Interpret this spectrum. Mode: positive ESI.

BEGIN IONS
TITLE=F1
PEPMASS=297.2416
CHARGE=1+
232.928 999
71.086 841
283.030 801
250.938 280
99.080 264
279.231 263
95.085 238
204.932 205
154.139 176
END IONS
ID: Composition C18H33O3+; not identified further. A better scan would help confirm this. Much of the strong signal is not assigned to this ion. RT 406 s.

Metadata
Organism or sample type: Mus musculus
Instrument: Q Exactive
Latitude and longitude as deposited: 42.06 N, 87.67 W
Time: pre sleep deprivation
Material: stool
Treatment: MV
Extract: methanol-water (1:1)
Sleep: sleep deprivation
Strain: C57BL/6N
Method: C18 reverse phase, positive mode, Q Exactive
Data set: ONR Primary - Stool
